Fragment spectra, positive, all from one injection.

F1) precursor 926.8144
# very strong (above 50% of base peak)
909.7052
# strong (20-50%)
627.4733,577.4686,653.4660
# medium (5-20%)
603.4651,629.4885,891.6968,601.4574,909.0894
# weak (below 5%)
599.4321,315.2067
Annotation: Tentative composition C59H108NO6+. Some main peaks are unassigned, so the spectrum may be mixed. RT = 27.8 min

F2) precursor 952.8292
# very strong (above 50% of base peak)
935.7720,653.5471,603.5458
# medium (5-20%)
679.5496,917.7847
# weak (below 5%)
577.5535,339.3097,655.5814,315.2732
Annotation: Ion formula C61H110NO6+; adduct and structure open. A better scan would help confirm this. RT = 27.8 min

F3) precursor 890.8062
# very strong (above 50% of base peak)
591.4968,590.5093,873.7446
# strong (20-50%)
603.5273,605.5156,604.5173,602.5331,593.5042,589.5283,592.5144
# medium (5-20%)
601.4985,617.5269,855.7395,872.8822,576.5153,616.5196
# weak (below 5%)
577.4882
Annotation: Tentative composition C56H106NO6+. What was isolated is the M+2 isotope of that ion. RT = 27.9 min

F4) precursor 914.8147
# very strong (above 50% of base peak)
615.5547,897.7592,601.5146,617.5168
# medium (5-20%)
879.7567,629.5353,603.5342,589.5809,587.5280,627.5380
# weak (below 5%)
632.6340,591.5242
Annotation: Ion formula C58H108NO6+; adduct and structure open. A better scan would help confirm this. RT = 27.9 min

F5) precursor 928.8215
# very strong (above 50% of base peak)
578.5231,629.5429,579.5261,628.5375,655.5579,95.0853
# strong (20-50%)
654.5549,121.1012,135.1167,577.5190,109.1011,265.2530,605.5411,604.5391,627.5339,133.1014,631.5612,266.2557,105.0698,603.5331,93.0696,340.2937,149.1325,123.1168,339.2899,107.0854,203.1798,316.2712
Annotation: Ion formula C59H108NO6+; adduct and structure open. What was isolated is the M+2 isotope of that ion. RT = 27.9 min

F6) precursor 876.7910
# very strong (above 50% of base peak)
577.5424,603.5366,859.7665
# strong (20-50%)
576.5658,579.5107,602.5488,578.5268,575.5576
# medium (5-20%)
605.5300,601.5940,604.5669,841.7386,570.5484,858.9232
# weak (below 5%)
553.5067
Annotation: Precursor loses NH3 to 859.7665. Ion formula C55H104NO6+; adduct and structure open. What was isolated is the M+2 isotope of that ion. RT = 27.9 min

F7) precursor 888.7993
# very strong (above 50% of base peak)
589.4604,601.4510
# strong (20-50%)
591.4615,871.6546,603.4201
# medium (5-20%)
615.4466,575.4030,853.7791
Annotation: Ion formula C56H106NO6+; adduct and structure open. A better scan would help confirm this. Some main peaks are unassigned, so the spectrum may be mixed. RT = 27.9 min

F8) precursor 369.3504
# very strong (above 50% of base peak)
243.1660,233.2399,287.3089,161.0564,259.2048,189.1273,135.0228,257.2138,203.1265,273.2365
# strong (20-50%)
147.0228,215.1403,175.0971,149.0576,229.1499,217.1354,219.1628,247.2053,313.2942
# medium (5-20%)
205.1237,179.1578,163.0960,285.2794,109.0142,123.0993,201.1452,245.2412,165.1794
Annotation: Ion formula C27H45+; adduct and structure open. A better scan would help confirm this. Some main peaks are unassigned, so the spectrum may be mixed. RT = 27.9 min

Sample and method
Organism: Homo sapiens
Mass spectrometer: LTQ Velos ETD
This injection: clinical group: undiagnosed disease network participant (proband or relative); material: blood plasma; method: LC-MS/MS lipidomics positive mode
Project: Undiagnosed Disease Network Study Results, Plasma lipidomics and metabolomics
